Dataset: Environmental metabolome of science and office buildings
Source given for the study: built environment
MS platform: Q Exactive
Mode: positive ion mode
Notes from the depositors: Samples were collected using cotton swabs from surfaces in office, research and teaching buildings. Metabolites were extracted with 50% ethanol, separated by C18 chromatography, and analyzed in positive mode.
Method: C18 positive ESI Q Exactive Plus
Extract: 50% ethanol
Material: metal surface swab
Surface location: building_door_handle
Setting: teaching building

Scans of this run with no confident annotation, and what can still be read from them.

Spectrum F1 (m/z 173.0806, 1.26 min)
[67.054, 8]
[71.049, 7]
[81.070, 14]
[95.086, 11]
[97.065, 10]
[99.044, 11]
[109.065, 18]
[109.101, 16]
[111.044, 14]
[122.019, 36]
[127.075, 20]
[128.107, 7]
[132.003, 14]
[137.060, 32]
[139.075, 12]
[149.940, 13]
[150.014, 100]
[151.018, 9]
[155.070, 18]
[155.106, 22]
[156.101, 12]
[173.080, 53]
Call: Composition C8H13O4+; not identified further.

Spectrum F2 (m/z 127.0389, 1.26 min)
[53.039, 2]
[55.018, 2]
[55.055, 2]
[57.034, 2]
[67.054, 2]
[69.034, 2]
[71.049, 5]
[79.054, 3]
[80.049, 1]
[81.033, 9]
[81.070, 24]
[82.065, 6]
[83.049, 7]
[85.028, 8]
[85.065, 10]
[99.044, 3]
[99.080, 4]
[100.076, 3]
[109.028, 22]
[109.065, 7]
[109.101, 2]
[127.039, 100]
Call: Composition C6H7O3+; not identified further.

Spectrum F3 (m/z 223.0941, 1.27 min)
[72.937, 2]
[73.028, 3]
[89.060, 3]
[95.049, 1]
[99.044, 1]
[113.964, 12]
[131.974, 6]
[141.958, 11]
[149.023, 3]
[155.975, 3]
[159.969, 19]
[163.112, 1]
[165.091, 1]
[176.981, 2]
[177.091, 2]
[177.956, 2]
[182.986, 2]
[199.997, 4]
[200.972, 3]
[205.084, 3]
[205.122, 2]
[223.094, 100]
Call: Ion formula probably C10H16NaO4+. This spectrum alone may not be enough to confirm it.

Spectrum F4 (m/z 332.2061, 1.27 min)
[57.070, 3]
[70.065, 3]
[71.085, 5] "C5H11+"
[86.096, 2]
[87.044, 4]
[99.044, 2]
[105.033, 7] "C7H5O+"
[113.060, 2]
[137.060, 39] "C8H9O2+"
[149.060, 100] "C9H9O2+"
[150.063, 6]
[167.070, 40] "C9H11O3+"
[188.055, 6] "C7H10NO5+"
[286.129, 3]
[288.099, 4]
[308.899, 2]
[332.209, 3] "C16H30NO6+ precursor"
Call: Likely formula C16H26O6 ([M+NH4]+, ion C16H30NO6+). This scan alone may not settle the call.

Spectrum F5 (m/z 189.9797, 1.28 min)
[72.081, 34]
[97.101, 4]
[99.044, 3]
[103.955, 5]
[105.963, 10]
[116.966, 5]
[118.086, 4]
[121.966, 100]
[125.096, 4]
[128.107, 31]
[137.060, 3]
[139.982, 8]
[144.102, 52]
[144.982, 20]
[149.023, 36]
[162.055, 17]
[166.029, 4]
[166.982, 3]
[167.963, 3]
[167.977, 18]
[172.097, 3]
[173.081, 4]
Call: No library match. No formula scored well.

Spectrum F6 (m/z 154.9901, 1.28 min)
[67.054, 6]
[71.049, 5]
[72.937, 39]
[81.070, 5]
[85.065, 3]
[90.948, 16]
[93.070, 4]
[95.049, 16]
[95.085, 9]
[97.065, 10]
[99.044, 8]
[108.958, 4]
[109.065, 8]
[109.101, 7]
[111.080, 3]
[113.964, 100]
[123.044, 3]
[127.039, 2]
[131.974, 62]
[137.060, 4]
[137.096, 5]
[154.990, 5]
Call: Likely inorganic or metal-containing ion.

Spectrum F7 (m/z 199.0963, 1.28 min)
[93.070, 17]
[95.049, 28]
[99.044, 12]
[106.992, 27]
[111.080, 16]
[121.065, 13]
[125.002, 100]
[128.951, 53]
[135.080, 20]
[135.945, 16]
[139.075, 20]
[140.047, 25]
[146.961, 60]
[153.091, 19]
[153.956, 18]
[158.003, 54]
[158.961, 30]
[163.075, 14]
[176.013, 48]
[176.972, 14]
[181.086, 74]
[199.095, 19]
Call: Likely formula C10H14O4 ([M+H]+, ion C10H15O4+). Some main peaks are unassigned, so the spectrum may be mixed.

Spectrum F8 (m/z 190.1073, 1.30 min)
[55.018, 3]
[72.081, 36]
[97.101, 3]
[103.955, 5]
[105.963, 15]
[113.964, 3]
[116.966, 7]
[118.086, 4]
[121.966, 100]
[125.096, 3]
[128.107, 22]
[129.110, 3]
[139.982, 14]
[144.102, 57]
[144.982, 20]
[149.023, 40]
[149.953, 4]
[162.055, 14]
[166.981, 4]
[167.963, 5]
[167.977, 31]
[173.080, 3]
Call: Composition C8H16NO4+; not identified further. Some main peaks are unassigned, so the spectrum may be mixed.

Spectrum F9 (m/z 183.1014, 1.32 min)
[72.937, 17]
[81.070, 13] "C6H9+"
[93.070, 35] "C7H9+ loss of C3H6O3"
[95.049, 17] "C6H7O+ loss of C4H8O2"
[95.085, 32] "C7H11+ loss of C3H4O3"
[97.065, 31] "C6H9O+ loss of C4H6O2"
[99.044, 51] "C5H7O2+ loss of C5H8O"
[109.101, 15] "C8H13+ loss of C2H2O3"
[113.964, 96]
[119.085, 17] "C9H11+ loss of CH2O2 + H2O"
[123.044, 21] "C7H7O2+ loss of C3H8O"
[123.080, 59] "C8H11O+ loss of C2H4O2"
[125.060, 100] "C7H9O2+ loss of C3H6O"
[127.075, 11] "C7H11O2+ loss of C3H4O"
[131.974, 43]
[137.096, 57] "C9H13O+ loss of CH2O2"
[141.958, 27]
[147.080, 23] "C10H11O+ loss of 2 H2O"
[155.106, 28] "C9H15O2+ loss of CO"
[159.969, 39]
[165.091, 100] "C10H13O2+ loss of H2O"
[183.101, 61] "C10H15O3+ precursor"
Call: Likely formula C10H14O3 ([M+H]+, ion C10H15O3+).

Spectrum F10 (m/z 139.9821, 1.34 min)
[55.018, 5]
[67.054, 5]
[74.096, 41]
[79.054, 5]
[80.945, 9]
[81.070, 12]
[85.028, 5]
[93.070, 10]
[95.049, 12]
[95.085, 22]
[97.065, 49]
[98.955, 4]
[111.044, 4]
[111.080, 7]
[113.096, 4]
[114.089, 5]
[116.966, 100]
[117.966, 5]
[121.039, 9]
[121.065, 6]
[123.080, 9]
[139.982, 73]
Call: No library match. No formula scored well.

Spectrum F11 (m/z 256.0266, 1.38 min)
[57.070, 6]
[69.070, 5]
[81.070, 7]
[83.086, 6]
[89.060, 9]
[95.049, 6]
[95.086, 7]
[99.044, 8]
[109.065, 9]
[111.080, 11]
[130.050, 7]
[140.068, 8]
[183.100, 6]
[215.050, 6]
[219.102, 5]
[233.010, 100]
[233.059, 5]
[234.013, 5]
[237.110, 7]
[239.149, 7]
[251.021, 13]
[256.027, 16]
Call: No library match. No formula scored well. Low-mass fragments fit 130.050 C5H8NO3+, 109.065 C7H9O+, 99.044 C5H7O2+, 95.049 C6H7O+, 81.070 C6H9+.

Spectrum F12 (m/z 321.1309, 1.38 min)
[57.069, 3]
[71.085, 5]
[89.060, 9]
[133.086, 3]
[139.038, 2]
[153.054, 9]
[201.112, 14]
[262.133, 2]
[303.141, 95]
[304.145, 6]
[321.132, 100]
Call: Ion formula probably C12H26KO7+. Another ion of the same compound would help confirm this.

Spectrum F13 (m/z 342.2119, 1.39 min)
[81.033, 6] "C5H5O+"
[85.028, 4] "C4H5O2+"
[87.044, 10] "C4H7O2+"
[89.060, 18] "C4H9O2+"
[103.039, 23] "C4H7O3+"
[105.033, 44] "C7H5O+"
[109.028, 4] "C6H5O2+"
[131.070, 6] "C6H11O3+"
[133.086, 10] "C6H13O3+"
[140.047, 5]
[147.065, 4]
[155.070, 6] "C8H11O3+"
[163.075, 74] "C10H11O2+"
[163.097, 3]
[177.113, 6] "C8H17O4+"
[181.049, 100] "C9H9O4+"
[191.090, 4]
[199.060, 5]
[279.143, 3]
[297.154, 18] "C12H25O8+ loss of C2H7N"
[299.055, 5]
[325.091, 6]
Call: Likely formula C14H28O8 ([M+NH4]+, ion C14H32NO8+). This scan alone may not settle the call.

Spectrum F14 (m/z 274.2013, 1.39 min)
[69.070, 13] "C5H9+"
[74.096, 21]
[83.085, 16] "C6H11+"
[84.044, 17]
[97.065, 16] "C6H9O+"
[99.044, 15] "C5H7O2+"
[101.071, 16]
[111.080, 100] "C7H11O+"
[128.107, 13]
[129.066, 30]
[130.050, 55]
[147.076, 40]
[153.091, 12]
[156.138, 58] "C9H18NO+"
[173.078, 48]
[202.085, 19]
[221.059, 13]
[221.082, 14]
[233.008, 17]
[233.069, 26]
[257.151, 37]
[274.201, 13] "C14H28NO4+ precursor"
Call: Composition C14H28NO4+; not identified further. This scan alone may not settle the call.

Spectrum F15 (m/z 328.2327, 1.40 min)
[89.060, 66] "C4H9O2+"
[133.086, 50] "C6H13O3+"
[177.112, 20] "C8H17O4+"
[195.123, 4]
[239.148, 4]
[283.175, 100] "C12H27O7+ loss of C2H7N"
[284.178, 8]
[328.233, 12] "C14H34NO7+ precursor"
Call: [M+NH4]+ of C14H30O7; best candidate, uncertain: CCOCCOCCOCCOCCOCCOCCO.
Ranked candidates for C14H30O7 [M+NH4]+: CCOCCOCCOCCOCCOCCOCCO 63%; not listed 37%
